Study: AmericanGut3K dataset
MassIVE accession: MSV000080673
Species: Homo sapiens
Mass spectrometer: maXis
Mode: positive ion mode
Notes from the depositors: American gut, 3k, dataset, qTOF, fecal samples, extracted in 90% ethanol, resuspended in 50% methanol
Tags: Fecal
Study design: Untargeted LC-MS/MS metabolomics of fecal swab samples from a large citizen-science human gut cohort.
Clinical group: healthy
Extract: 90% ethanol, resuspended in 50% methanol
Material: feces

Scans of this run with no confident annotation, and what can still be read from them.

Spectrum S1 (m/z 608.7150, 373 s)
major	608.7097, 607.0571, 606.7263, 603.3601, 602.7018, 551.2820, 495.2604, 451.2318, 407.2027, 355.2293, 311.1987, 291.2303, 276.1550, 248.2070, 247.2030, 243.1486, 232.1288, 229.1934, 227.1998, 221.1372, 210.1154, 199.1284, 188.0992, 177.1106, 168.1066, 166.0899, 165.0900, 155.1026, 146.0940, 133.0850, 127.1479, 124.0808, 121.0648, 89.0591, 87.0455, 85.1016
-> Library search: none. No confident formula. Small ions: 127.1479 C9H19+, 89.0591 C4H9O2+, 85.1016 C6H13+. Possible markers: 89.0591 (polyethylene glycol unit).

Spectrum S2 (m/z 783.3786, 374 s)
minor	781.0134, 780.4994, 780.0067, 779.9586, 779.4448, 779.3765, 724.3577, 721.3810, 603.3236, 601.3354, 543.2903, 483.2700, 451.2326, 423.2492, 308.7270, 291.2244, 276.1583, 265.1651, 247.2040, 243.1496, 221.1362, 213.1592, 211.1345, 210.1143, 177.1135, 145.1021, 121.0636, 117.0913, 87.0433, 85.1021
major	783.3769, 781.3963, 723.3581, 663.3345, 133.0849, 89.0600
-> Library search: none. No confident formula. Mass differences fit C2H4O2 to 723.3581. Small ions: 117.0913 C6H13O2+, 89.0600 C4H9O2+, 87.0433 C4H7O2+. Possible markers: 89.0600 (polyethylene glycol unit).

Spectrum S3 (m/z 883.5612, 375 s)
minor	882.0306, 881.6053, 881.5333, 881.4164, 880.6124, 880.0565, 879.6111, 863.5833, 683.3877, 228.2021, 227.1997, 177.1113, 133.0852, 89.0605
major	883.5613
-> Best ion formula, uncertain: C42H84NaO17+.

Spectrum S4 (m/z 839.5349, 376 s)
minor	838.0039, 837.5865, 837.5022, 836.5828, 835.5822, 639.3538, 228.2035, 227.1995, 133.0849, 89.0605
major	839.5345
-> [M+Na]+ of C40H80O16; a weak lead is CCCCCCCCCCCC(=O)OCCOCCOCCOCCOCCOCCOCCOCCOCCOCCOCCOCCOCCOCCO or something close to it.

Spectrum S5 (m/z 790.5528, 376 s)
minor	773.5301, 595.3286, 271.2230, 177.1112 [C8H17O4+], 89.0605 [C4H9O2+]
major	790.5532 [precursor], 228.2039, 227.1994 [C14H27O2+], 133.0857 [C6H13O3+]
-> Likely CCCCCCCCCCCC(=O)OCCOCCOCCOCCOCCOCCOCCOCCOCCOCCOCCOCCOCCO or a close isomer (C38H76O15, [M+NH4]+). Class: Fatty Acyls.
Structure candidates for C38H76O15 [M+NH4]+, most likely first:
0.74 CCCCCCCCCCCC(=O)OCCOCCOCCOCCOCCOCCOCCOCCOCCOCCOCCOCCOCCO
0.26 other

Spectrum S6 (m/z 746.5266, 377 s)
minor	744.9957, 744.4955, 730.5054, 729.4998 [C36H73O14+ (loss of NH3)], 221.1366, 177.1121 [C8H17O4+], 133.0857 [C6H13O3+], 89.0605 [C4H9O2+]
major	746.5266 [precursor], 228.2027, 227.1998 [C14H27O2+]
-> Likely CCCCCCCCCCCC(=O)OCCOCCOCCOCCOCCOCCOCCOCCOCCOCCOCCOCCO or a close isomer (C36H72O14, [M+NH4]+). Class: Fatty Acyls.
Structure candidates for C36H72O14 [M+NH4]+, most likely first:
0.72 CCCCCCCCCCCC(=O)OCCOCCOCCOCCOCCOCCOCCOCCOCCOCCOCCOCCO
0.28 other

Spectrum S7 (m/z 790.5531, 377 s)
minor	773.5290, 177.1120, 133.0855 [C6H13O3+], 89.0600 [C4H9O2+]
major	790.5524 [precursor], 228.2030, 227.1996 [C14H27O2+]
-> Likely CCCCCCCCCCCC(=O)OCCOCCOCCOCCOCCOCCOCCOCCOCCOCCOCCOCCOCCO or a close isomer (C38H76O15, [M+NH4]+). Class: Fatty Acyls.
Structure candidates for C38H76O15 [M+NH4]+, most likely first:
0.74 CCCCCCCCCCCC(=O)OCCOCCOCCOCCOCCOCCOCCOCCOCCOCCOCCOCCOCCO
0.26 other

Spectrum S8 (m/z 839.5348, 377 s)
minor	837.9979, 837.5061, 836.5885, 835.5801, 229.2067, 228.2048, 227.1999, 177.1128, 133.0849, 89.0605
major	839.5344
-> [M+Na]+ of C40H80O16; a weak lead is CCCCCCCCCCCC(=O)OCCOCCOCCOCCOCCOCCOCCOCCOCCOCCOCCOCCOCCOCCO or something close to it.

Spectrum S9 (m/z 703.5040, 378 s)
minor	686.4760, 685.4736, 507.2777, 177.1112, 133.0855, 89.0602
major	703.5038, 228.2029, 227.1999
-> Best ion formula, uncertain: C34H72NO13+. What was isolated is the M+1 isotope of that ion.

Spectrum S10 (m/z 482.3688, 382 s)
minor	482.3690 [precursor], 466.3434, 133.0856, 89.0597
major	465.3421 [C24H49O8+ (loss of NH3)], 228.2029, 227.1997 [C14H27O2+]
-> Likely CCCCCCCCCCCC(=O)OCCOCCOCCOCCOCCOCCO or a close isomer (C24H48O8, [M+NH4]+). Class: Fatty Acyls.
Structure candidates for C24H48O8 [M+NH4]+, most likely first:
0.77 CCCCCCCCCCCC(=O)OCCOCCOCCOCCOCCOCCO
0.23 other

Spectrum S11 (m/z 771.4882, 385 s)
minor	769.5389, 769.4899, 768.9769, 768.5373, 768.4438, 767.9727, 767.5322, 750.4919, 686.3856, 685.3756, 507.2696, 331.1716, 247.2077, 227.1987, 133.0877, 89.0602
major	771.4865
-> Best ion formula, uncertain: C39H72NaO13+. A better scan would help confirm this.

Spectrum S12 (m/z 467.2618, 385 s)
minor	464.3065, 464.2623, 463.7791, 426.4789, 408.2411, 406.2588, 348.2227, 347.2235, 345.2416 [C22H33O3+ (loss of CH7NaO5)], 317.2056, 289.2477 [C18H34NaO+ (loss of C5H6O7)], 285.2137, 257.1693, 252.1501, 228.1958, 227.1994 [C14H27O2+], 225.0321, 223.2059 [C15H27O+], 205.1955 [C15H25+], 177.1665, 177.1143, 163.1465, 149.1321 [C11H17+], 149.0953 [C10H13O+], 137.1335, 133.1045, 121.0985, 119.0870, 107.0902, 105.0753, 95.0855 [C7H11+], 93.0739, 89.0595 [C4H9O2+]
major	467.2602 [precursor], 465.2837, 407.2389 [C21H36NaO6+ (loss of C2H4O2)]
-> Best ion formula, uncertain: C23H40NaO8+.

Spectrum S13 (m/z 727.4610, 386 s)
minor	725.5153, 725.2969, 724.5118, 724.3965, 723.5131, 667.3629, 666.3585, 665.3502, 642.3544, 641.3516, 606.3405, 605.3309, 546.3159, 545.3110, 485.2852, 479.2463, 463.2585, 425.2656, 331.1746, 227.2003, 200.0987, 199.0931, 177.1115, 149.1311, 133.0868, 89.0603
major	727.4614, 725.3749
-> Ion formula C37H68NaO12+; adduct and structure open. Another ion of the same compound would help confirm this.

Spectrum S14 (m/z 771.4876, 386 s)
minor	769.5334, 769.4942, 769.4267, 768.9800, 768.5172, 767.9634, 767.5342, 713.4297, 685.3708, 471.3521, 435.2180 [C18H36NaO10+], 419.2205, 413.2634, 399.2617, 398.2745, 391.1956, 353.2518, 331.1817, 305.2457, 291.2277 [C17H32NaO2+], 287.1489 [C14H23O6+], 257.1475, 243.1162 [C19H15+], 227.1961, 199.0937, 186.0854, 177.1062, 171.1340, 171.0636, 149.0927 [C8H14NaO+], 144.0882, 133.0850 [C6H13O3+], 89.0592 [C4H9O2+], 87.0449 [C4H7O2+]
major	771.4854 [precursor], 397.2686
-> Ion C39H72NaO13+, likely [M+Na]+ of C39H72O13; structure open. A better scan would help confirm this.
Structure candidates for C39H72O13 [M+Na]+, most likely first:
0.35 CCCCCCCCCc1ccc(OCCOCCOCCOCCOCCOCCOCCOCCOCCOCCOCCOCCO)cc1
0.06 CCCCCCC(C)(C)c1ccc(OCCOCCOCCOCCOCCOCCOCCOCCOCCOCCOCCOCCO)cc1
0.59 other

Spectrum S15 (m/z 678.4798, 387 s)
minor	676.4471, 676.4106, 675.8798, 675.4670, 675.4028, 662.4557, 619.3801, 597.3211, 375.2381 [C19H35O7+], 331.1686 [C23H23O2+], 323.1675 [C14H27O8+], 292.2336, 289.2491, 283.2618 [C18H35O2+], 265.1635 [C12H25O6+], 247.2411 [C18H31+], 237.1323 [C10H21O6+], 232.1272, 221.1415 [C13H19NO2+•], 209.1146, 191.1418 [C13H19O+], 177.1119 [C8H17O4+], 175.0926, 165.0922, 149.0978, 147.0796 [C10H11O+], 135.0794 [C9H11O+], 121.0637 [C8H9O+], 103.0398, 87.0457
major	678.4794 [precursor], 661.4517 [C35H65O11+ (loss of NH3)], 291.2304 [C19H31O2+], 247.2051 [C17H27O+], 133.0858 [C6H13O3+], 89.0608
-> Ion C35H68NO11+, likely [M+NH4]+ of C35H64O11; structure open.
Structure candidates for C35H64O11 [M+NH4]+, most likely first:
0.26 CCCCCCCCCc1ccc(OCCOCCOCCOCCOCCOCCOCCOCCOCCOCCO)cc1
0.19 CCCCCCC(C)(C)c1ccc(OCCOCCOCCOCCOCCOCCOCCOCCOCCOCCO)cc1
0.55 other

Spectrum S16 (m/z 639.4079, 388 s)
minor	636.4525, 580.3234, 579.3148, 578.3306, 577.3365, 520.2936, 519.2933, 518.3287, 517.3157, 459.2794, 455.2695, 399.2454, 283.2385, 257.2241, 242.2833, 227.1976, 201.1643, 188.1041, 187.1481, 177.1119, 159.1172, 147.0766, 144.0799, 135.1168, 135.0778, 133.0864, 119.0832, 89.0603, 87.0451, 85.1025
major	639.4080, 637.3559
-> Ion formula C33H60NaO10+; adduct and structure open. Another ion of the same compound would help confirm this.
